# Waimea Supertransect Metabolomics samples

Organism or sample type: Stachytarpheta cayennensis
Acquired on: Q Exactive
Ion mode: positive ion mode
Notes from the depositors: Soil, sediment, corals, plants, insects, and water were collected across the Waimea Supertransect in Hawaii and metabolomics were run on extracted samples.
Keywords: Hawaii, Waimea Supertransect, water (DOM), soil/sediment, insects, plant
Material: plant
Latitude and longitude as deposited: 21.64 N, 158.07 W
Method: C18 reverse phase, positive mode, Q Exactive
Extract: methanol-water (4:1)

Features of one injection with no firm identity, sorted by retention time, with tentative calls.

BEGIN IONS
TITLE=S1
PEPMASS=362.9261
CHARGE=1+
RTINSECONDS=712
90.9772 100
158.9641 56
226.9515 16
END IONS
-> Reads as salt cluster ion (C5H5O10Na6+).

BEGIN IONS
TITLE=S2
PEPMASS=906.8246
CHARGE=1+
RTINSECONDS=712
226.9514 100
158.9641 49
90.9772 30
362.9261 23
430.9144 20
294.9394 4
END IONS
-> Reads as salt cluster ion (C13H13O26Na14+). This scan alone may not settle the call.

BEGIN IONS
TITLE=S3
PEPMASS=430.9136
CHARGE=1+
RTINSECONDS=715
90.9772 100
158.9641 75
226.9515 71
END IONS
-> Reads as salt cluster ion (C6H6O12Na7+).

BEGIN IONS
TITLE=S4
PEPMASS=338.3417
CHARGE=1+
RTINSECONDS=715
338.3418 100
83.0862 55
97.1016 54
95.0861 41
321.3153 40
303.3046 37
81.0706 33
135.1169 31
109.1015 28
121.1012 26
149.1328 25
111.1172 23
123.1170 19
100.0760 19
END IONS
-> Ion C22H44NO+, likely [M+H]+ of C22H43NO; structure open. Class: Fatty Acyls.
Peak assignments: 81.0706 C6H9+; 83.0862 C6H11+; 95.0861 C7H11+; 97.1016 C7H13+; 100.0760 C5H10NO+; 109.1015 C8H13+; 111.1172 C8H15+; 121.1012 C9H13+; 123.1170 C9H15+; 135.1169 C10H15+; 149.1328 C11H17+ loss of C11H27NO; 303.3046 C22H39+ loss of H2O + NH3; 321.3153 C22H41O+ loss of NH3; 338.3418 precursor

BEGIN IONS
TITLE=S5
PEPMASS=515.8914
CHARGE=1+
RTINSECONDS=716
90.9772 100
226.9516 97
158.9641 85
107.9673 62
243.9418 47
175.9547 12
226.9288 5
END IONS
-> Likely inorganic or metal-containing ion.

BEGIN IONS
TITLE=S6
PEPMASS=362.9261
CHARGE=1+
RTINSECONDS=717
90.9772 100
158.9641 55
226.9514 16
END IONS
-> Reads as salt cluster ion (C5H5O10Na6+).

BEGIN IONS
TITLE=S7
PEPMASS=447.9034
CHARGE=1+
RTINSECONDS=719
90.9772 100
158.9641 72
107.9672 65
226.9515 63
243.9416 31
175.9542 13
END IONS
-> Likely inorganic or metal-containing ion.

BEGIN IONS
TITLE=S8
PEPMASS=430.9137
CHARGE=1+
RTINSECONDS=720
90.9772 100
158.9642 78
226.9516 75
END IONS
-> Reads as salt cluster ion (C6H6O12Na7+).

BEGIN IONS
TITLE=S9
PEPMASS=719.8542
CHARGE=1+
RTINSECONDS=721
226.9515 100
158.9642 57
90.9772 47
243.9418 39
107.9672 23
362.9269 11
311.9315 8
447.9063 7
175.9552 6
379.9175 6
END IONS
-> Reads as salt cluster ion (C9H9NO21Na11+).

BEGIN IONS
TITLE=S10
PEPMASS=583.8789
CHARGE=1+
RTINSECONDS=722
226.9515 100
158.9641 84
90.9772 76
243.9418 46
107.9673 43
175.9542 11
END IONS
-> Likely inorganic or metal-containing ion.

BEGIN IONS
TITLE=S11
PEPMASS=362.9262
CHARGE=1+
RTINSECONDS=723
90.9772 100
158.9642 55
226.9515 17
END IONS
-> Reads as salt cluster ion (C5H5O10Na6+).

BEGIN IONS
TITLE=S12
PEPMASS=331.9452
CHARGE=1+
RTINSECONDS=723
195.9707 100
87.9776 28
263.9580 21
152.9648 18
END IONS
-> Likely inorganic or metal-containing ion.

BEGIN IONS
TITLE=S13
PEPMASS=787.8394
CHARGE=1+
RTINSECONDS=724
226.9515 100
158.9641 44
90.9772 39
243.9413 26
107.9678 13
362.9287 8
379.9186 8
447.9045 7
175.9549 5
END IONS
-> Reads as salt cluster ion (C10H10NO23Na12+).

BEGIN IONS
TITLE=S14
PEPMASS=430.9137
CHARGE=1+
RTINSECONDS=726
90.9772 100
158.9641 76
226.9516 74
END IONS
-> Reads as salt cluster ion (C6H6O12Na7+).

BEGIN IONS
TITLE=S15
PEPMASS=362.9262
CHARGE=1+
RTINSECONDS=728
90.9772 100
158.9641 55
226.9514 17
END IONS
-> Reads as salt cluster ion (C5H5O10Na6+).

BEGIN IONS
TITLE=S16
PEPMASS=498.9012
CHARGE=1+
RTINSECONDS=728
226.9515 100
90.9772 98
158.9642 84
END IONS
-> Reads as salt cluster ion (C7H3O10F6Na6+).

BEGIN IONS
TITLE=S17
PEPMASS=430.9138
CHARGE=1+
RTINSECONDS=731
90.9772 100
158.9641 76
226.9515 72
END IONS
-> Reads as salt cluster ion (C6H6O12Na7+).

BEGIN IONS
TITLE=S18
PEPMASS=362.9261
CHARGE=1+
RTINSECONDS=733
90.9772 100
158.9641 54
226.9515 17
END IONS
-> Reads as salt cluster ion (C5H5O10Na6+).

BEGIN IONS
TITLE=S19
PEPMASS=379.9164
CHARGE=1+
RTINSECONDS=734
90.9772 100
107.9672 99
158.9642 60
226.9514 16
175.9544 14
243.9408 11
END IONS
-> Likely inorganic or metal-containing ion.

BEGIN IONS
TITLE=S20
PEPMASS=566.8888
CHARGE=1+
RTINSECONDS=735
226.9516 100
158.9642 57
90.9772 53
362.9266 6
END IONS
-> Likely inorganic or metal-containing ion.

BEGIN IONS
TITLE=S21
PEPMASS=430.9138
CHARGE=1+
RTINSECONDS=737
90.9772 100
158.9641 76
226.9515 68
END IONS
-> Reads as salt cluster ion (C6H6O12Na7+).

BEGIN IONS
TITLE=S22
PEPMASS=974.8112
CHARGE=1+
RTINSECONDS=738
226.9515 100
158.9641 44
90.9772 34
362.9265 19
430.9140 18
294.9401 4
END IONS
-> Reads as salt cluster ion (C14H10O24F6Na13+).

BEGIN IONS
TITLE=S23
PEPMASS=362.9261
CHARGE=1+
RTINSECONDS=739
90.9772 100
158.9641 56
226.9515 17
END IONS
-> Reads as salt cluster ion (C5H5O10Na6+).

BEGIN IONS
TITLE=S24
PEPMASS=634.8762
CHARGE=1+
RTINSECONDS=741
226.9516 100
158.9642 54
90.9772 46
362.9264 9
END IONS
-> Likely inorganic or metal-containing ion.

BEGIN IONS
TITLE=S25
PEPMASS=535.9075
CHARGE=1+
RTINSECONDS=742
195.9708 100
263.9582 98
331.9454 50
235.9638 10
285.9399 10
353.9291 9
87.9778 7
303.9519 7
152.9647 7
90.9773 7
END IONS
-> Likely inorganic or metal-containing ion.

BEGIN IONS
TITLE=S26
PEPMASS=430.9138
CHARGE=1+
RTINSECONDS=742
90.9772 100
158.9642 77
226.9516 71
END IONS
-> Reads as salt cluster ion (C6H6O12Na7+).

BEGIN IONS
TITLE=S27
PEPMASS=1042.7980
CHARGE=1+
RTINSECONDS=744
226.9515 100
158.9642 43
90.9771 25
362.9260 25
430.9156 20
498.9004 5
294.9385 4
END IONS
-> Reads as salt cluster ion (C15H11O26F6Na14+).

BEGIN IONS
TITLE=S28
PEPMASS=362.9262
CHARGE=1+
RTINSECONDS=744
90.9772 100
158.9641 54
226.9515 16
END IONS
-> Reads as salt cluster ion (C5H5O10Na6+).

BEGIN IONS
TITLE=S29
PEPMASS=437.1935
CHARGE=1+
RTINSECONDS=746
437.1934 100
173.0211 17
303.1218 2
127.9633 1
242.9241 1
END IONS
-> Ion C24H30NaO6+, likely [M+Na]+ of C24H30O6; structure open. Class: Prenol lipids.
Peak assignments: 173.0211 C8H6NaO3+; 303.1218 C15H20NaO5+ loss of C9H10O; 437.1934 precursor
Structure candidates for C24H30O6 [M+Na]+, most likely first: 11% Eplerenone, COC(=O)C1CC2=CC(=O)CCC2(C)C23OC2CC2(C)C(CCC24CCC(=O)O4)C13; 89% something else
